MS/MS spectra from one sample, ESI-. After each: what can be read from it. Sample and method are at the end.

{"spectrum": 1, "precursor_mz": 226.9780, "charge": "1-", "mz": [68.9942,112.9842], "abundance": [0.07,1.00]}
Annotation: Likely inorganic or metal-containing ion. A better scan would help confirm this. (p = 0.78). It comes off at 1124 s. CE 21.5.

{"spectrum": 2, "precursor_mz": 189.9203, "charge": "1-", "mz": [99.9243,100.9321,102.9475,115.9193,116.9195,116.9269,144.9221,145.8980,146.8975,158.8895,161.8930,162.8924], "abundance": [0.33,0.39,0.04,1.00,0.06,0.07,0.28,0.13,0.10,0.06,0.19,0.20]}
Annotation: Likely inorganic or metal-containing ion. (p = 0.80). It comes off at 1125 s. CE 21.5.

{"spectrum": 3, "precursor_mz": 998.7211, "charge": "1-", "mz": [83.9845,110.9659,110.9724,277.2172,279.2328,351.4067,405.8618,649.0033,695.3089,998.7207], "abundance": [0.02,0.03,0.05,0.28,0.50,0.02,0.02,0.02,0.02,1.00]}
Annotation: C59H101NO9P-; most likely C59H102NO9P as [M-H]-. No structure assigned. (p = 0.96). It comes off at 1125 s. CE 21.5.
Annotated peaks: 277.2172: C18H29O2-; 279.2328: C18H31O2-; 998.7207: C59H101NO9P- (precursor)
Candidates for C59H102NO9P [M-H]-, with the chance of each: CCC=CCC=CCC=CCCCCCCCC(=O)OC(COC(=O)CCCCCCCC=CCC=CCCCCC)COP(=O)(O)OCCNC(=O)CCCCCCCC=CCC=CCCCCC (0.30); none of these (0.70)

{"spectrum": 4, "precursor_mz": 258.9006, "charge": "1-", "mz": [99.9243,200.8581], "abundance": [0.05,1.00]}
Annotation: Likely inorganic or metal-containing ion. A better scan would help confirm this. (p = 0.78). It comes off at 1125 s. CE 21.5.

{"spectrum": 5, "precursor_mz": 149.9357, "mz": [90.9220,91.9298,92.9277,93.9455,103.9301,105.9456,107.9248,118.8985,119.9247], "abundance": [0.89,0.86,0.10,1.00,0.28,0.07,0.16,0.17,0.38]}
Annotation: Likely inorganic or metal-containing ion. (p = 0.80). It comes off at 1125 s. CE 21.5.

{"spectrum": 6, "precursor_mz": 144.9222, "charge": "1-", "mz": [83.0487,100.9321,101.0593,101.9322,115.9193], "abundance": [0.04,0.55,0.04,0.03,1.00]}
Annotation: Likely inorganic or metal-containing ion. (p = 0.80). It comes off at 1126 s. CE 21.5.

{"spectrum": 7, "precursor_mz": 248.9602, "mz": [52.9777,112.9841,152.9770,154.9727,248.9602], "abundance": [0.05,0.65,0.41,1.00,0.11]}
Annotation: Likely inorganic or metal-containing ion. (p = 0.80). It comes off at 1127 s. CE 21.5.

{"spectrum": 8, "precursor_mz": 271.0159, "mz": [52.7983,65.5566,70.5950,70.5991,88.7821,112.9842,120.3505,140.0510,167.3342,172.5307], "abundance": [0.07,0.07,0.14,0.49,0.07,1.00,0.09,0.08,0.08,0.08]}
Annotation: Likely inorganic or metal-containing ion. A better scan would help confirm this. (p = 0.78). It comes off at 1127 s. CE 21.5.

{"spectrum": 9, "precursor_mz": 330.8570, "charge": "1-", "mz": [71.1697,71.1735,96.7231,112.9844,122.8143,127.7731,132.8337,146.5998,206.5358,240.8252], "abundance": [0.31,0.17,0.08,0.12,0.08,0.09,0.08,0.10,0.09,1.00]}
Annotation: Likely inorganic or metal-containing ion. A better scan would help confirm this. (p = 0.78). It comes off at 1127 s. CE 21.5.

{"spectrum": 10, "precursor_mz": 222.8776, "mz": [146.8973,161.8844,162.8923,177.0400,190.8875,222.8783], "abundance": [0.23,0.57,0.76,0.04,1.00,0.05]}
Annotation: Likely inorganic or metal-containing ion. (p = 0.80). It comes off at 1128 s. CE 21.5.

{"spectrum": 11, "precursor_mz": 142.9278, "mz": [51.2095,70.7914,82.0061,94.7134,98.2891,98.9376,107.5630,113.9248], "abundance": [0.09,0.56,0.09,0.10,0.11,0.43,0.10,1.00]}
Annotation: Likely inorganic or metal-containing ion. A better scan would help confirm this. (p = 0.78). It comes off at 1129 s. CE 21.5.

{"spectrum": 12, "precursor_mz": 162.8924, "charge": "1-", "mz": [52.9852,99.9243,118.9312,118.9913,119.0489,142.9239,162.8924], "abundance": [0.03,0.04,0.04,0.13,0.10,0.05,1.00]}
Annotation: Likely inorganic or metal-containing ion. A better scan would help confirm this. (p = 0.78). It comes off at 1130 s. CE 21.5.

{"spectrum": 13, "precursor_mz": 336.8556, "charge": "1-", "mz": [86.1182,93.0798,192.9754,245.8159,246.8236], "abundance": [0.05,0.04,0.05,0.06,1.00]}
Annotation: Likely inorganic or metal-containing ion. (p = 0.65). It comes off at 1130 s. CE 21.5.

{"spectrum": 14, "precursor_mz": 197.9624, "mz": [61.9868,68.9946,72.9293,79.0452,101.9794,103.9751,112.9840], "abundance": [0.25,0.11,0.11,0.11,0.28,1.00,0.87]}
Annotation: Likely inorganic or metal-containing ion. (p = 0.80). It comes off at 1130 s. CE 21.5.

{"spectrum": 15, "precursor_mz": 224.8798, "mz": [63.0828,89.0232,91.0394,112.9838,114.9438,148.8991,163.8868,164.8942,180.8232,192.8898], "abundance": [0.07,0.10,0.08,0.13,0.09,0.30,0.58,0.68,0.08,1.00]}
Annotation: Likely inorganic or metal-containing ion. (p = 0.80). It comes off at 1132 s. CE 21.5.

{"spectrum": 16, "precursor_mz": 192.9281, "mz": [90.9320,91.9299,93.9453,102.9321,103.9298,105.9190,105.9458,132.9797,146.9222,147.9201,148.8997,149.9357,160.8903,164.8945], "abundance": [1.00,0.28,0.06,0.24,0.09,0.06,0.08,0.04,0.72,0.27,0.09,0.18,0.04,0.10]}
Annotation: Likely inorganic or metal-containing ion. (p = 0.80). It comes off at 1134 s. CE 21.5.

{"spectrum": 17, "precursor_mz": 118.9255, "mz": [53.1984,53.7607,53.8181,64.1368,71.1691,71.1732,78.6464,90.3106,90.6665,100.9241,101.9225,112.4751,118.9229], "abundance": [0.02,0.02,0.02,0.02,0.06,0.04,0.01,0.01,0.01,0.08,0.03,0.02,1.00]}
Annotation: Likely inorganic or metal-containing ion. A better scan would help confirm this. (p = 0.78). It comes off at 1134 s. CE 21.5.

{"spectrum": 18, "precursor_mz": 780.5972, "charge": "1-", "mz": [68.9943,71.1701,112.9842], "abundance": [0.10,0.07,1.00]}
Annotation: Best ion formula, uncertain: C43H83NNaO9-. Another ion of the same compound would help confirm this. It comes off at 1135 s. CE 21.5.

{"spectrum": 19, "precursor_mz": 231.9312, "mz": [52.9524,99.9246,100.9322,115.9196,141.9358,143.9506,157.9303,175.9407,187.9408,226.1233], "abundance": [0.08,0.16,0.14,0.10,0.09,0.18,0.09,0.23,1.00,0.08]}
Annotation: Likely inorganic or metal-containing ion. (p = 0.80). It comes off at 1137 s. CE 21.5.

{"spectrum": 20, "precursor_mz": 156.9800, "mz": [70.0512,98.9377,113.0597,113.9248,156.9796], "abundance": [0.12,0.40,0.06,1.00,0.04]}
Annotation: Likely inorganic or metal-containing ion. (p = 0.80). It comes off at 1137 s. CE 21.5.

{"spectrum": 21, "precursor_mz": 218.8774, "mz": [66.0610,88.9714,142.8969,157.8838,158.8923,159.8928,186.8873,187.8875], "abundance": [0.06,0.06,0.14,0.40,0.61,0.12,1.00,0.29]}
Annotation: Likely inorganic or metal-containing ion. (p = 0.80). It comes off at 1137 s. CE 21.5.

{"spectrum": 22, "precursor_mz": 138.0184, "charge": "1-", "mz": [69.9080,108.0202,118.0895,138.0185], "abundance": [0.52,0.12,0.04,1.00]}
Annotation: Likely inorganic or metal-containing ion. A better scan would help confirm this. (p = 0.78). It comes off at 1138 s. CE 21.5.

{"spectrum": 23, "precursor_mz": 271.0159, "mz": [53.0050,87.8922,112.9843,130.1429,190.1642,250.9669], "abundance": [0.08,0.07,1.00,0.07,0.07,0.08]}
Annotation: Likely inorganic or metal-containing ion. (p = 0.65). It comes off at 1138 s. CE 21.5.

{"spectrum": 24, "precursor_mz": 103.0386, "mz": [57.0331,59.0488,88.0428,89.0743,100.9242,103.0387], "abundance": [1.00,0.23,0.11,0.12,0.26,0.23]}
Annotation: Mass differences fit CO2 to 59.0488, CH2O2 to 57.0331. It comes off at 1139 s. CE 21.5.

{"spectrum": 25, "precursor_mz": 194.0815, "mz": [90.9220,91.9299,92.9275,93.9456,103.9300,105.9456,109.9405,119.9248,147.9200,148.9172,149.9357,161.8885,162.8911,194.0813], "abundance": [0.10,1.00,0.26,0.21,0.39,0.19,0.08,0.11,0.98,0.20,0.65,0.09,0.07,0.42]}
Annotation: Likely inorganic or metal-containing ion. (p = 0.80) The spectrum may be mixed. It comes off at 1139 s. CE 21.5.

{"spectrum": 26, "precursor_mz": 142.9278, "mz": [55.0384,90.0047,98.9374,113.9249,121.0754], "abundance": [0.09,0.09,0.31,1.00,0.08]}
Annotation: Likely inorganic or metal-containing ion. (p = 0.65). It comes off at 1139 s. CE 21.5.

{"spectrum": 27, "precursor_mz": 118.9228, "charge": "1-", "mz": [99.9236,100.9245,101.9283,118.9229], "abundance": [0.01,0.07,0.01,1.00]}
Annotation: Likely inorganic or metal-containing ion. A better scan would help confirm this. (p = 0.78). It comes off at 1139 s. CE 21.5.

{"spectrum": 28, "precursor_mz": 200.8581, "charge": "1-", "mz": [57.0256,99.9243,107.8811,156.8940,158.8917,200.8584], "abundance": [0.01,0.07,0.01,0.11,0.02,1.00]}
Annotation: Likely inorganic or metal-containing ion. (p = 0.65). It comes off at 1139 s. CE 21.5.

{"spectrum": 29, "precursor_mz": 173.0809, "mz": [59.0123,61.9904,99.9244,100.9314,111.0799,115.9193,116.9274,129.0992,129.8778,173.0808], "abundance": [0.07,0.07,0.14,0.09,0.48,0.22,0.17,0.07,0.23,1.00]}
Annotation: Likely inorganic or metal-containing ion. A better scan would help confirm this. (p = 0.78). It comes off at 1140 s. CE 21.5.

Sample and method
Sample origin: Solanum lycopersicum
Instrument: Thermo Q Exactive Plus Orbitrap
Study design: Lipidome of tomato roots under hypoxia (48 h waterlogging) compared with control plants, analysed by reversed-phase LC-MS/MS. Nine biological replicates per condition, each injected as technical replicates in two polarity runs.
Method: C30 reversed phase, negative mode
Treatment: control (no waterlogging)
Strain: Moneymaker
Material: roots
Extract: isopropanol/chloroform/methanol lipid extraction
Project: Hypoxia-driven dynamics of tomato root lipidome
